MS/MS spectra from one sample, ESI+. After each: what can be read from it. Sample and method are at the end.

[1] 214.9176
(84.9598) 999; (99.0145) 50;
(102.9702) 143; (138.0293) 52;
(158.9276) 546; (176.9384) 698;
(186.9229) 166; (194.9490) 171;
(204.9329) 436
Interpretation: Reads as inorganic or metal-containing ion. Estimated probability 0.80. RT = 0.1 min

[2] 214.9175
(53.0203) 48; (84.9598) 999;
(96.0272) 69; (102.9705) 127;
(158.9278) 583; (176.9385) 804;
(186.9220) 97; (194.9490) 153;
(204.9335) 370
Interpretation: Reads as inorganic or metal-containing ion. Estimated probability 0.80. RT = 1.1 min

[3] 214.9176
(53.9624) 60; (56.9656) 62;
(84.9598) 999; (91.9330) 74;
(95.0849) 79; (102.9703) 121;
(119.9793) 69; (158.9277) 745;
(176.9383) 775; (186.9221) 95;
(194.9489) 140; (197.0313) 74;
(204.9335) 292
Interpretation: Reads as inorganic or metal-containing ion. Estimated probability 0.80. RT = 2.7 min

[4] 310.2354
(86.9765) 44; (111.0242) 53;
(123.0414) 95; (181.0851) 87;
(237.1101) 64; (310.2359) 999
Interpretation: Best ion formula, uncertain: C16H33NNaO3+. Another ion of the same compound would help confirm this. RT = 5.1 min

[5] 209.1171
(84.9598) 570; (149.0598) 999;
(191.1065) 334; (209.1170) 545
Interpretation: Ion C12H17O3+, likely [M+H]+ of C12H16O3; structure open. Estimated probability 0.82. RT = 5.2 min.
Fragment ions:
209.1170 C12H17O3+ (precursor)
191.1065 C12H15O2+
149.0598 C9H9O2+

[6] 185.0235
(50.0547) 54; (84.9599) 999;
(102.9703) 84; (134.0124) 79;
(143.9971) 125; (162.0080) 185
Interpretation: Likely calcium adduct ion: CaC5H9N2O3+. Estimated probability 0.93. RT = 6.0 min

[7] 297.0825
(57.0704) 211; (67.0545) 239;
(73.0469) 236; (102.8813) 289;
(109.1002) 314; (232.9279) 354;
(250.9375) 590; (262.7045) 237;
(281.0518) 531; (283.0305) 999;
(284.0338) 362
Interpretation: Low-mass fragments fit 67.0545 C5H7+, 57.0704 C4H9+. RT = 6.8 min

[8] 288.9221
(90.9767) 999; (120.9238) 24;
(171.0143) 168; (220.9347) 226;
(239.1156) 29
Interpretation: Reads as inorganic or metal-containing ion. Estimated probability 0.65. RT = 6.8 min

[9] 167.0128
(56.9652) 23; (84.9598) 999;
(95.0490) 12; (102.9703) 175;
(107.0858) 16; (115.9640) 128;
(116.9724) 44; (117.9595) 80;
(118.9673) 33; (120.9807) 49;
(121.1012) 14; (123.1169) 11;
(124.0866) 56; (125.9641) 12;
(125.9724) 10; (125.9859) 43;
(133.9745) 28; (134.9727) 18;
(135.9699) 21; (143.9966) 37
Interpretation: Reads as inorganic or metal-containing ion. Estimated probability 0.80. RT = 7.4 min

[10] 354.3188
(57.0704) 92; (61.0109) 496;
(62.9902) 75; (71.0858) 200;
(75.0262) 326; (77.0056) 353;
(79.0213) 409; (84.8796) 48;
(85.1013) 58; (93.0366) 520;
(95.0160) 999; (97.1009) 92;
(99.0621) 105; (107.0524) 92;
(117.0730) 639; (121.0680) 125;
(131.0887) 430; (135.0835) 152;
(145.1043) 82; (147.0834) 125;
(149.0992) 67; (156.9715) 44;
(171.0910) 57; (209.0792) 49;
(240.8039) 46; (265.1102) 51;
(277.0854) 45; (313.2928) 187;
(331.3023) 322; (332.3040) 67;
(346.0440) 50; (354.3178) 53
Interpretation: Low-mass fragments fit 97.1009 C7H13+, 85.1013 C6H13+, 71.0858 C5H11+, 57.0704 C4H9+. RT = 7.7 min

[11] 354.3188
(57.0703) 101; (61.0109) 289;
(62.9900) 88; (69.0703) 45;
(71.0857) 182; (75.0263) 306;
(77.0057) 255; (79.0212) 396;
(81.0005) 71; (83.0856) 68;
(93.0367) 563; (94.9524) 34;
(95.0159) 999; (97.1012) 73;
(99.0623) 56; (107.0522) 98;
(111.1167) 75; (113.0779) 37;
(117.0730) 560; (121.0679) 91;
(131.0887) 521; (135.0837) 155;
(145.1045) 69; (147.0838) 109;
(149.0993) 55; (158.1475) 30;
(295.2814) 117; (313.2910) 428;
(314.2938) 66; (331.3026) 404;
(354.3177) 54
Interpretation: Low-mass fragments fit 111.1167 C8H15+, 97.1012 C7H13+, 83.0856 C6H11+, 71.0857 C5H11+, 57.0703 C4H9+. RT = 8.7 min

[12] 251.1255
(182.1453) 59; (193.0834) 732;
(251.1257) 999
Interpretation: Composition C12H20NaO4+; not identified further. This scan alone may not settle the call. Estimated probability 0.93. RT = 8.8 min.
Fragment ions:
251.1257 C12H20NaO4+ (precursor)
193.0834 C9H14NaO3+

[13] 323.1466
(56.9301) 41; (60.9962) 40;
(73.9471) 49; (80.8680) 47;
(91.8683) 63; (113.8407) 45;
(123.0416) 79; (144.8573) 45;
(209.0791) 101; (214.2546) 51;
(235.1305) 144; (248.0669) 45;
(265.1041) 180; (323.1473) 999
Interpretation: Best ion formula, uncertain: C15H24NaO6+. Estimated probability 0.81. RT = 9.0 min.
Fragment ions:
323.1473 C15H24NaO6+ (precursor)
265.1041 C12H18NaO5+
235.1305 C12H20NaO3+
209.0791 C9H14NaO4+
123.0416 C5H8NaO2+

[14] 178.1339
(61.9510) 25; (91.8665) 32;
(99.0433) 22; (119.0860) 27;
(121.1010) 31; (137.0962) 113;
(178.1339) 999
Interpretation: Low-mass fragments fit 137.0962 C9H13O+, 121.1010 C9H13+, 119.0860 C9H11+. RT = 10.6 min

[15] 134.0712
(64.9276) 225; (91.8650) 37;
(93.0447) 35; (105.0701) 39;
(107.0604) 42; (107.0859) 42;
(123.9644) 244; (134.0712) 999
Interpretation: Composition C7H8N3+; not identified further. RT = 11.2 min

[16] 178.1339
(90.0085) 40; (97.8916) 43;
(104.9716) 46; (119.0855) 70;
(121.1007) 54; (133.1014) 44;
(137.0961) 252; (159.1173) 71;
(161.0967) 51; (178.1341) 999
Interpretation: Low-mass fragments fit 137.0961 C9H13O+, 133.1014 C10H13+, 121.1007 C9H13+, 119.0855 C9H11+. RT = 11.6 min

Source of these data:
Mass spectrometer: Q Exactive
Sample metadata: method: C18 RP, positive, Q Exactive; run type: blank
Data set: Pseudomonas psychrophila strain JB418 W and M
Keywords: bacteria, cheese culture
Accession: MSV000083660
